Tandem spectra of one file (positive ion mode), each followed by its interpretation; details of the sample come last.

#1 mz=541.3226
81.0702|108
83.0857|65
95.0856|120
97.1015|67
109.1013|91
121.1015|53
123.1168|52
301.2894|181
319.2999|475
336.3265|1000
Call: Formula candidates: C26H45N4O8+ 0.09. By mass alone: 123.1168 C9H15+, 121.1015 C9H13+, 109.1013 C8H13+, 97.1015 C7H13+, 95.0856 C7H11+, 83.0857 C6H11+, 81.0702 C6H9+. Retention 12.1 min.

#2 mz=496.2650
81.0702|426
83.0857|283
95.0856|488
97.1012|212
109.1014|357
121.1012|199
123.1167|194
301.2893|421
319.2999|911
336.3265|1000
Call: Formula candidates: C26H43NO4PS+ 0.12. By mass alone: 123.1167 C9H15+, 121.1012 C9H13+, 109.1014 C8H13+, 97.1012 C7H13+, 95.0856 C7H11+, 83.0857 C6H11+, 81.0702 C6H9+. Retention 12.1 min.

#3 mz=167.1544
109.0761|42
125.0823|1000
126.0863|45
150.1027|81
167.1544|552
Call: Unknown. Retention 12.2 min.

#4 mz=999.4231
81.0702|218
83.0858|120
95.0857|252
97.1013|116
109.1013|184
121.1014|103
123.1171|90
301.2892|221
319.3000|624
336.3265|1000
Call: By mass alone: 123.1171 C9H15+, 121.1014 C9H13+, 109.1013 C8H13+, 97.1013 C7H13+, 95.0857 C7H11+, 83.0858 C6H11+, 81.0702 C6H9+. Retention 12.3 min.

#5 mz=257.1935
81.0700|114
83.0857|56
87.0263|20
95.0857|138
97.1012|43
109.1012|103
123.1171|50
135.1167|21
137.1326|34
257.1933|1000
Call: Ion C15H29OS+, likely [M+H]+ of C15H28OS; structure open. Retention 12.3 min.
Annotated peaks: m/z 81.0700 C6H9+ | m/z 83.0857 C6H11+ | m/z 87.0263 C4H7S+ | m/z 95.0857 C7H11+ | m/z 97.1012 C7H13+ | m/z 109.1012 C8H13+ | m/z 123.1171 C9H15+ | m/z 135.1167 C10H15+ | m/z 137.1326 C10H17+ | m/z 257.1933 C15H29OS+ precursor

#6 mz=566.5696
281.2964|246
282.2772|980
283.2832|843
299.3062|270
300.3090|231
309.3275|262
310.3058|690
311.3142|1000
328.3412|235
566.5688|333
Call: Composition C36H73N2O2+; not identified further. What was isolated is the M+1 isotope of that ion. Retention 12.4 min.

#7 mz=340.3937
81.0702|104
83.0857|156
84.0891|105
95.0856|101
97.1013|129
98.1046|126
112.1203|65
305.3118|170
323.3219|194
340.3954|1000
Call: By mass alone: 97.1013 C7H13+, 95.0856 C7H11+, 83.0857 C6H11+, 81.0702 C6H9+. Retention 12.4 min.

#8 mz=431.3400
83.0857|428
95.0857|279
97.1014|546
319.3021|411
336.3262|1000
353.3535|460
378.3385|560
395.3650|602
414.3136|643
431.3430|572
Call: Precursor loses NH3 to 414.3136. By mass alone: 97.1014 C7H13+, 95.0857 C7H11+, 83.0857 C6H11+. Retention 12.5 min.

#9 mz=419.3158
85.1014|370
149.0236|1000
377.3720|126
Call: [M+H]+ of C26H42O4; a weak lead is Diisononyl phthalate, CC(C)CCCCCCOC(=O)c1ccccc1C(=O)OCCCCCCC(C)C or something close to it. Likely class: Benzene and substituted derivatives. Retention 12.5 min.
Chance of each structure for C26H42O4 [M+H]+: Diisononyl phthalate, CC(C)CCCCCCOC(=O)c1ccccc1C(=O)OCCCCCCC(C)C, p=0.52 | Bis(3,5,5-trimethylhexyl) phthalate, CC(CCOC(=O)c1ccccc1C(=O)OCCC(C)CC(C)(C)C)CC(C)(C)C, p=0.06 | Dinonyl phthalate, CCCCCCCCCOC(=O)c1ccccc1C(=O)OCCCCCCCCC, p=0.05 | other, p=0.37
Annotated peaks: m/z 85.1014 C6H13+ | m/z 149.0236 C8H5O3+

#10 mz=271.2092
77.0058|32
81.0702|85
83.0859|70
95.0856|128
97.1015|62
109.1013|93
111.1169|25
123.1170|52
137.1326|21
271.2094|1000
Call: Ion C16H31OS+, likely [M+H]+ of C16H30OS; structure open. Retention 12.5 min.
Annotated peaks: m/z 77.0058 C2H5OS+ | m/z 81.0702 C6H9+ | m/z 83.0859 C6H11+ | m/z 95.0856 C7H11+ | m/z 97.1015 C7H13+ | m/z 109.1013 C8H13+ | m/z 111.1169 C8H15+ | m/z 123.1170 C9H15+ | m/z 137.1326 C10H17+ | m/z 271.2094 C16H31OS+ precursor

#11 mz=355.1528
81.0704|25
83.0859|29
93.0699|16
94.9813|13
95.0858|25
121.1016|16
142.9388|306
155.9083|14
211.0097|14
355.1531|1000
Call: By mass alone: 121.1016 C9H13+, 95.0858 C7H11+, 93.0699 C7H9+, 83.0859 C6H11+, 81.0704 C6H9+. Retention 12.6 min.

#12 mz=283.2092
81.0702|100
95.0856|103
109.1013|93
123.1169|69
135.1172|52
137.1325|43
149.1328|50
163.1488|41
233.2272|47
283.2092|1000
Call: Best ion formula, uncertain: C17H31OS+. Retention 12.6 min.
Annotated peaks: m/z 81.0702 C6H9+ | m/z 95.0856 C7H11+ | m/z 109.1013 C8H13+ | m/z 123.1169 C9H15+ | m/z 135.1172 C10H15+ | m/z 137.1325 C10H17+ | m/z 149.1328 C11H17+ | m/z 163.1488 C12H19+ | m/z 233.2272 C17H29+ loss of H2OS | m/z 283.2092 C17H31OS+ precursor

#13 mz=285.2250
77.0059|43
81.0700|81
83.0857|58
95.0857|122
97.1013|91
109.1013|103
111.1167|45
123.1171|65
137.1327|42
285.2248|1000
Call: Ion C17H33OS+, likely [M+H]+ of C17H32OS; structure open. Retention 12.8 min.
Annotated peaks: m/z 77.0059 C2H5OS+ | m/z 81.0700 C6H9+ | m/z 83.0857 C6H11+ | m/z 95.0857 C7H11+ | m/z 97.1013 C7H13+ | m/z 109.1013 C8H13+ | m/z 111.1167 C8H15+ | m/z 123.1171 C9H15+ | m/z 137.1327 C10H17+ | m/z 285.2248 C17H33OS+ precursor

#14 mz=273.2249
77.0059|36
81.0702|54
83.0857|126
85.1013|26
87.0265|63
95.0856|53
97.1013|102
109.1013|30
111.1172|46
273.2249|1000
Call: Ion C16H33OS+, likely [M+H]+ of C16H32OS; structure open. Retention 12.9 min.
Annotated peaks: m/z 77.0059 C2H5OS+ | m/z 81.0702 C6H9+ | m/z 83.0857 C6H11+ | m/z 85.1013 C6H13+ | m/z 87.0265 C4H7S+ | m/z 95.0856 C7H11+ | m/z 97.1013 C7H13+ | m/z 109.1013 C8H13+ | m/z 111.1172 C8H15+ | m/z 273.2249 C16H33OS+ precursor

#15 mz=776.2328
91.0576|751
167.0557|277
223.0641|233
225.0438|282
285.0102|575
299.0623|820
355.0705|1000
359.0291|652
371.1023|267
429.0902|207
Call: Likely siloxane background ion. Retention 12.9 min.

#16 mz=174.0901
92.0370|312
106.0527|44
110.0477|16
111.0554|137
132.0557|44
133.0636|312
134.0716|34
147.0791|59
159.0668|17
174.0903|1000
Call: Precursor loses HCN to 147.0791. By mass alone: 159.0668 C8H7N4+, 134.0716 C7H8N3+, 132.0557 C7H6N3+. Retention 12.9 min.

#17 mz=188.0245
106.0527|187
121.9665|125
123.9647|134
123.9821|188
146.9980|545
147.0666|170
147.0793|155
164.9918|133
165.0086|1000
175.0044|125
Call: Reads as iron adduct ion (FeC5H12N2O2+). This scan alone may not settle the call. Retention 13.1 min.

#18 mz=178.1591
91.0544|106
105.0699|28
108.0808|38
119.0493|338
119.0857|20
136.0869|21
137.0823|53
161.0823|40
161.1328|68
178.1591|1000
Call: Ion C12H20N+, likely [M+H]+ of C12H19N; structure open. Retention 13.1 min.

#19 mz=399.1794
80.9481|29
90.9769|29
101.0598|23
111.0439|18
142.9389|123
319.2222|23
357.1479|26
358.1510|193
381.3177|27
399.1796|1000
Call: Precursor loses SO3 to 319.2222. By mass alone: 111.0439 C6H7O2+, 101.0598 C5H9O2+. Retention 13.1 min.

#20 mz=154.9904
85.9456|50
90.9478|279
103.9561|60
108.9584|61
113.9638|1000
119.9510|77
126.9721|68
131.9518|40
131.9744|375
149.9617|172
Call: Likely inorganic or metal-containing ion. Retention 13.1 min.

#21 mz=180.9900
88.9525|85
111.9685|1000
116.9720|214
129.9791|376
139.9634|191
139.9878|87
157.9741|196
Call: Likely inorganic or metal-containing ion. Retention 13.2 min.

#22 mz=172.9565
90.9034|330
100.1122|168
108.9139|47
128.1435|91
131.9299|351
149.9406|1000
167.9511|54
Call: Reads as iron adduct ion (FeC4H6N2Cl+). Retention 13.2 min.

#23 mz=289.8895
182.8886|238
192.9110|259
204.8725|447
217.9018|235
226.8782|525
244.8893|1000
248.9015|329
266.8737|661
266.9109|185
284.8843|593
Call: Likely inorganic or metal-containing ion. Retention 13.2 min.

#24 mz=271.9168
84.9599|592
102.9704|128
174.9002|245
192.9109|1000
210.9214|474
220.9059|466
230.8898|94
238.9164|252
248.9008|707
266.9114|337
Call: Likely inorganic or metal-containing ion. Retention 13.2 min.

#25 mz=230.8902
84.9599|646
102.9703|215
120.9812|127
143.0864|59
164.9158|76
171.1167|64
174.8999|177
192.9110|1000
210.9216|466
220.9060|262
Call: Likely inorganic or metal-containing ion. Retention 13.2 min.

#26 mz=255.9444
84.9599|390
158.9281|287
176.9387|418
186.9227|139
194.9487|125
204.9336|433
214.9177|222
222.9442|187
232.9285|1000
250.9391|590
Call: Likely inorganic or metal-containing ion. Retention 13.2 min.

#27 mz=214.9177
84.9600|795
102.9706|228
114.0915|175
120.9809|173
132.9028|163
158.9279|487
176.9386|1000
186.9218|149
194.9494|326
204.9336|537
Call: Likely inorganic or metal-containing ion. Retention 13.2 min.

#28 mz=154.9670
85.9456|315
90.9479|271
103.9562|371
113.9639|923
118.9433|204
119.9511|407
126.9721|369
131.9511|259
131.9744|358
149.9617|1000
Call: Likely inorganic or metal-containing ion. Retention 13.3 min.

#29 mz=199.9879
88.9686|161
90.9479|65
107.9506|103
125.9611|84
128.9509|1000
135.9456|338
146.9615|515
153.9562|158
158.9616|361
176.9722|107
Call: Likely inorganic or metal-containing ion. Retention 13.4 min.

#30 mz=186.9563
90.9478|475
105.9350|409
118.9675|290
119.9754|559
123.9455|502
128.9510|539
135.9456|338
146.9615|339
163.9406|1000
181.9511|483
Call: Likely inorganic or metal-containing ion. Retention 13.5 min.

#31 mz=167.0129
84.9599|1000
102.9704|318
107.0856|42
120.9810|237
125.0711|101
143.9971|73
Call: Likely inorganic or metal-containing ion. Retention 13.5 min.

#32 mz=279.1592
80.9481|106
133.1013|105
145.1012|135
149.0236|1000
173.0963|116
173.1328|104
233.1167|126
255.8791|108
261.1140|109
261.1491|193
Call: Ion C16H23O4+, likely [M+H]+ of C16H22O4; structure open. Retention 13.6 min.
Chance of each structure for C16H22O4 [M+H]+: Dibutyl phthalate, CCCCOC(=O)c1ccccc1C(=O)OCCCC, p=0.29 | Octyl hydrogen phthalate, CCCCCCCCOC(=O)c1ccccc1C(=O)O, p=0.05 | Diisobutyl phthalate, CC(C)COC(=O)c1ccccc1C(=O)OCC(C)C, p=0.04 | other, p=0.62
Annotated peaks: m/z 133.1013 C10H13+ | m/z 145.1012 C11H13+ | m/z 149.0236 C8H5O3+ | m/z 173.0963 C12H13O+ | m/z 173.1328 C13H17+ | m/z 233.1167 C14H17O3+ loss of C2H6O | m/z 261.1491 C16H21O3+ loss of H2O

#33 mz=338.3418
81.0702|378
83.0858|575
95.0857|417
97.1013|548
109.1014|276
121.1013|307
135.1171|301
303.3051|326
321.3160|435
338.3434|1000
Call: Ion C22H44NO+, likely [M+H]+ of C22H43NO; structure open. Likely class: Fatty Acyls. Retention 13.7 min.
Annotated peaks: m/z 81.0702 C6H9+ | m/z 83.0858 C6H11+ | m/z 95.0857 C7H11+ | m/z 97.1013 C7H13+ | m/z 109.1014 C8H13+ | m/z 121.1013 C9H13+ | m/z 135.1171 C10H15+ | m/z 303.3051 C22H39+ loss of H2O + NH3 | m/z 321.3160 C22H41O+ loss of NH3 | m/z 338.3434 C22H44NO+ precursor

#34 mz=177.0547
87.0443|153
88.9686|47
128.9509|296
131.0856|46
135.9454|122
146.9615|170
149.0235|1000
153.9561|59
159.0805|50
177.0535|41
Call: Tentatively Monoethyl phthalate, CCOC(=O)c1ccccc1C(=O)O (C10H10O4, [M+H-H2O]+). Retention 13.8 min.
Chance of each structure for C10H10O4 [M+H-H2O]+: Monoethyl phthalate, CCOC(=O)c1ccccc1C(=O)O, p=0.56 | other, p=0.44
Annotated peaks: m/z 149.0235 C8H5O3+ loss of C2H4 | m/z 177.0535 C10H9O3+ precursor

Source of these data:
Source given for the study: environmental samples
Mass spectrometer: Q Exactive
Study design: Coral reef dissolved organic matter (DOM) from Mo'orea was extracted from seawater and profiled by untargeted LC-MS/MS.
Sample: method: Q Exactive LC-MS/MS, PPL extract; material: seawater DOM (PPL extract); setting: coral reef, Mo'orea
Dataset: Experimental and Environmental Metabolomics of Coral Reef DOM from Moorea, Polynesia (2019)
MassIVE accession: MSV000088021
